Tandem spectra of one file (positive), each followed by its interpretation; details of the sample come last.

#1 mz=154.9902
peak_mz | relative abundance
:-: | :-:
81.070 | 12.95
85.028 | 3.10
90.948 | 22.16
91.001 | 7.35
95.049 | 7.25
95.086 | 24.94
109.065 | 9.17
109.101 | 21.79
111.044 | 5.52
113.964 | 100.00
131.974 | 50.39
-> Reads as iron adduct ion (FeC4H7N2O+). It comes off at 561 s.

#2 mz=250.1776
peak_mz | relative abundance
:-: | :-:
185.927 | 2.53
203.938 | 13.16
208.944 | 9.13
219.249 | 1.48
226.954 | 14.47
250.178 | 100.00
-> Reads as inorganic or metal-containing ion. It comes off at 562 s.

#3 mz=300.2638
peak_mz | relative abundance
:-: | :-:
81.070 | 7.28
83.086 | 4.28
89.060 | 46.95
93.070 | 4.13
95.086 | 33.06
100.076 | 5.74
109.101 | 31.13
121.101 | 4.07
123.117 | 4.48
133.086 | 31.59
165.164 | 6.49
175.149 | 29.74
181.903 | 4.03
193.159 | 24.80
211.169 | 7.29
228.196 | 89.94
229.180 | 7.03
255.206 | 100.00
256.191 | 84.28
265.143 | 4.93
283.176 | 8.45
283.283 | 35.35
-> Losses from the precursor: C2H7N to 255.206. Formula: undetermined. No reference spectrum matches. It comes off at 567 s.

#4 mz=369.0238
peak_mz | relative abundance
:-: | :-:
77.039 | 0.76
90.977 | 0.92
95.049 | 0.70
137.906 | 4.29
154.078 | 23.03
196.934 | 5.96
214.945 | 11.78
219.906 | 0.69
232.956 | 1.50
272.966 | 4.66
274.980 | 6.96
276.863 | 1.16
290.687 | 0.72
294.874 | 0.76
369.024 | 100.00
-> Reads as inorganic or metal-containing ion. It comes off at 569 s.

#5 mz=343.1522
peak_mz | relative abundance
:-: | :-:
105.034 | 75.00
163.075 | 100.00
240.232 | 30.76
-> Likely Di(propylene glycol) dibenzoate, CC(COCC(C)OC(=O)c1ccccc1)OC(=O)c1ccccc1 or a close isomer (C20H22O5, [M+H]+). Class: Benzene and substituted derivatives. It comes off at 571 s.
Peak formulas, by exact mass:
  m/z 105.034 C7H5O+
  m/z 163.075 C10H11O2+ loss of C10H12O3
Possible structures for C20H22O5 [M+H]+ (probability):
  0.30 Di(propylene glycol) dibenzoate, CC(COCC(C)OC(=O)c1ccccc1)OC(=O)c1ccccc1
  0.11 2-(2-benzoyloxypropoxy)propyl benzoate, CC(COC(=O)c1ccccc1)OCC(C)OC(=O)c1ccccc1
  0.10 3-(3-benzoyloxypropoxy)propyl benzoate, O=C(OCCCOCCCOC(=O)c1ccccc1)c1ccccc1
  0.09 2-(1-benzoyloxypropan-2-yloxy)propyl benzoate, CC(COC(=O)c1ccccc1)OC(C)COC(=O)c1ccccc1
  0.40 other

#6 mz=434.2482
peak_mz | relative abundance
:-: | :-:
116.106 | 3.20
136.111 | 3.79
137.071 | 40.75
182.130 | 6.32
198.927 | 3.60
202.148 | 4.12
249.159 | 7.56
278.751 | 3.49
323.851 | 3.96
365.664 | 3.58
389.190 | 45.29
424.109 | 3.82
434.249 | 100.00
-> Losses from the precursor: C2H7N to 389.190. Formula: undetermined. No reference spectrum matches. It comes off at 573 s.

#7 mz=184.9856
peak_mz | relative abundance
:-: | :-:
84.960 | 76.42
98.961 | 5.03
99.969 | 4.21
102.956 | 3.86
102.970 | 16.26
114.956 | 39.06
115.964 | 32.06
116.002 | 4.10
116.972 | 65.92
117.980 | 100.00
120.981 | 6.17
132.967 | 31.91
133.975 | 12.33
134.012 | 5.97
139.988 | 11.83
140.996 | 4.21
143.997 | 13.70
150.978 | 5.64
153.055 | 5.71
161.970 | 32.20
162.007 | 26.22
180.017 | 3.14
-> Reads as inorganic or metal-containing ion. It comes off at 582 s.

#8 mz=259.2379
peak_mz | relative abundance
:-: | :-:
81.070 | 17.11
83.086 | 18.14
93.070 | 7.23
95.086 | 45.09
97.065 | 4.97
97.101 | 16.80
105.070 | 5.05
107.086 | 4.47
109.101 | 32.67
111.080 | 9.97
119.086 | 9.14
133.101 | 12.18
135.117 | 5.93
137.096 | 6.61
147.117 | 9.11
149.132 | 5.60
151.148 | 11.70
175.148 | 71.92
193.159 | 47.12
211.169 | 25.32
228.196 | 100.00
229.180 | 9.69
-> Losses from the precursor: CH5N to 228.196. Candidate ion formulas, none certain: C14H31N2O2+ (69% of fragment height). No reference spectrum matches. It comes off at 587 s.

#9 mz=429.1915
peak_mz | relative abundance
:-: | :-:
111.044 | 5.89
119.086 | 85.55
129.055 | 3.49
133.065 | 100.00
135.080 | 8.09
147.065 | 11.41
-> Best ion formula, uncertain: C24H29O7+. It comes off at 591 s.
Peak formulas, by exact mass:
  m/z 111.044 C6H7O2+
  m/z 119.086 C9H11+
  m/z 133.065 C9H9O+
  m/z 135.080 C9H11O+
  m/z 147.065 C6H11O4+

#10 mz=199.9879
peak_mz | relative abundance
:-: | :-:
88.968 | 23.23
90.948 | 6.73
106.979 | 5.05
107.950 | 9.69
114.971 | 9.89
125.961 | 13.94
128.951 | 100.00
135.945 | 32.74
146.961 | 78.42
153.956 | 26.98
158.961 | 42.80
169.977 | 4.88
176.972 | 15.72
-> Reads as inorganic or metal-containing ion. It comes off at 592 s.

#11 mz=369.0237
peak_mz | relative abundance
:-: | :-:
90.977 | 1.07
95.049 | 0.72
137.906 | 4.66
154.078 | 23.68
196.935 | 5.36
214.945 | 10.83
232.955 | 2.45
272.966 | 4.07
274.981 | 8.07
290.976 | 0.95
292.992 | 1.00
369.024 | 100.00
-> Reads as inorganic or metal-containing ion. It comes off at 594 s.

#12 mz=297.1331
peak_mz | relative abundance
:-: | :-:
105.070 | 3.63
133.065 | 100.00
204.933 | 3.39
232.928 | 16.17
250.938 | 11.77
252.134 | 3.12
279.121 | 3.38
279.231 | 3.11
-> Ion C15H21O6+, likely [M+H]+ of C15H20O6; structure open. It comes off at 594 s.
Peak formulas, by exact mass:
  m/z 133.065 C9H9O+ loss of C6H12O5

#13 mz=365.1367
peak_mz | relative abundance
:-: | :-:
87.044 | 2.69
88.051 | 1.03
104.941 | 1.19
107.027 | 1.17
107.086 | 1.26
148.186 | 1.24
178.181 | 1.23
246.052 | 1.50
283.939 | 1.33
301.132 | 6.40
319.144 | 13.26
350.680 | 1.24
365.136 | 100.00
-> Best ion formula, uncertain: C20H22NaO5+. This ion alone may not settle the call. It comes off at 596 s.

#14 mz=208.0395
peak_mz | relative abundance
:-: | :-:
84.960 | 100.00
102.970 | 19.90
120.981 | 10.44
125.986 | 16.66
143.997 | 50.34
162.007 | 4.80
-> Reads as calcium adduct ion (CaC7H10N3O2+). It comes off at 598 s.

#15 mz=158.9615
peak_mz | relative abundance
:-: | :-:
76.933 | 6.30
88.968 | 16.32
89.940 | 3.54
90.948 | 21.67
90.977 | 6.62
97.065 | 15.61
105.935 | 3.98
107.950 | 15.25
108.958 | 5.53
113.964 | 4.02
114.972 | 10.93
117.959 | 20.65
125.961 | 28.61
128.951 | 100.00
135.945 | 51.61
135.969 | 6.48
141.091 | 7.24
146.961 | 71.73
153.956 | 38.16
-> Reads as inorganic or metal-containing ion. It comes off at 601 s.

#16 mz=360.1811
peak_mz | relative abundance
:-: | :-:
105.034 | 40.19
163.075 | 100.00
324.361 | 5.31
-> Best ion formula, uncertain: C20H26NO5+. It comes off at 601 s.
Peak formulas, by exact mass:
  m/z 105.034 C7H5O+
  m/z 163.075 C10H11O2+ loss of C10H15NO3

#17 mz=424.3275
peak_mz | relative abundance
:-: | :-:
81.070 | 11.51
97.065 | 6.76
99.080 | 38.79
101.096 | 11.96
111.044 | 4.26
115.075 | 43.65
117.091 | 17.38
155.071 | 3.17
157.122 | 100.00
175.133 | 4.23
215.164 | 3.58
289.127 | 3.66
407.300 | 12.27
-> Tentatively C=CCOCC(C)OCC(C)OCC(C)OCC(C)OCC(C)OCC(C)O (C21H42O7, [M+NH4]+). It comes off at 604 s.
Peak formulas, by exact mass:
  m/z 81.070 C6H9+
  m/z 97.065 C6H9O+
  m/z 99.080 C6H11O+
  m/z 101.096 C6H13O+
  m/z 111.044 C6H7O2+
  m/z 115.075 C6H11O2+
  m/z 117.091 C6H13O2+
  m/z 157.122 C9H17O2+
  m/z 175.133 C9H19O3+
  m/z 407.300 C21H43O7+ loss of NH3
Possible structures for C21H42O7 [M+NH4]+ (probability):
  0.63 C=CCOCC(C)OCC(C)OCC(C)OCC(C)OCC(C)OCC(C)O
  0.37 other

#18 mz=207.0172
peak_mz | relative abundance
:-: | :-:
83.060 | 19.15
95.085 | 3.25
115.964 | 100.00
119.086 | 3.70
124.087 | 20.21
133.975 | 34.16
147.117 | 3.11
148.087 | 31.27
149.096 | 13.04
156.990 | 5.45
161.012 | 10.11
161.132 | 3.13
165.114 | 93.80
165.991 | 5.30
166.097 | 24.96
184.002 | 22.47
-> Losses from the precursor: CH2O2 to 161.012. Formula: undetermined. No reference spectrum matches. It comes off at 604 s.

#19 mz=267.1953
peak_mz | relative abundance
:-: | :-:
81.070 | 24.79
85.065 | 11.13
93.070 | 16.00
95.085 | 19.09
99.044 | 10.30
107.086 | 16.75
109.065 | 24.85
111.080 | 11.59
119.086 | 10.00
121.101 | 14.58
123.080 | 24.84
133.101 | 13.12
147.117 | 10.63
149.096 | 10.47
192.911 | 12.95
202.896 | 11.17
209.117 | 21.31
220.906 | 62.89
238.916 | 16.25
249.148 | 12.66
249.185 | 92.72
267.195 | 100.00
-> Ion C16H27O3+, likely [M+H]+ of C16H26O3; structure open. It comes off at 612 s.
Peak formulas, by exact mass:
  m/z 81.070 C6H9+ loss of C10H18O3
  m/z 85.065 C5H9O+ loss of C11H18O2
  m/z 93.070 C7H9+ loss of C9H18O3
  m/z 95.085 C7H11+ loss of C9H16O3
  m/z 99.044 C5H7O2+ loss of C11H20O
  m/z 107.086 C8H11+ loss of C8H16O3
  m/z 109.065 C7H9O+ loss of C9H18O2
  m/z 111.080 C7H11O+ loss of C9H16O2
  m/z 119.086 C9H11+ loss of C7H16O3
  m/z 121.101 C9H13+ loss of C7H14O3
  m/z 123.080 C8H11O+ loss of C8H16O2
  m/z 133.101 C10H13+ loss of C6H14O3
  m/z 147.117 C11H15+ loss of C5H12O3
  m/z 149.096 C10H13O+ loss of C6H14O2
  m/z 209.117 C12H17O3+ loss of C4H10
  m/z 249.185 C16H25O2+ loss of H2O
  m/z 267.195 C16H27O3+ (precursor)

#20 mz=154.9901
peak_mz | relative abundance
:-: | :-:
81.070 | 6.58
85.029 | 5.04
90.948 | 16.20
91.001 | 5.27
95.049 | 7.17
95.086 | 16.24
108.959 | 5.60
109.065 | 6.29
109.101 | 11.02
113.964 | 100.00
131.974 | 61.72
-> Reads as iron adduct ion (FeC4H7N2O+). It comes off at 613 s.

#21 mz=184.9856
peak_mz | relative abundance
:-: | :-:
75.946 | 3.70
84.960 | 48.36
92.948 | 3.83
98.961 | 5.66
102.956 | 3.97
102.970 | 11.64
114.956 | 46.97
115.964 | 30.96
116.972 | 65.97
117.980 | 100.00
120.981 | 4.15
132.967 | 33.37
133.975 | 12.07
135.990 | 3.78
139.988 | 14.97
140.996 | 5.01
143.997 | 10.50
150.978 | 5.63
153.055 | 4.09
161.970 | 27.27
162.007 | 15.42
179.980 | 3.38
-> Reads as inorganic or metal-containing ion. It comes off at 616 s.

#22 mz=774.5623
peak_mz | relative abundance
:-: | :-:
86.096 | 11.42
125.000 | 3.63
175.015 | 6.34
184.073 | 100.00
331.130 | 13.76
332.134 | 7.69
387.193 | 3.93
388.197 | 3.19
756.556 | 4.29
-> Probably PC 34:2;O, C42H80NO9P, as [M+H]+. It comes off at 620 s.
Peak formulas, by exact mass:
  m/z 86.096 C5H12N+
  m/z 175.015 C6H8O4P+
  m/z 184.073 C5H15NO4P+
  m/z 331.130 C15H24O6P+
  m/z 756.556 C42H79NO8P+ loss of H2O

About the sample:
Sample metadata: a blank or control run
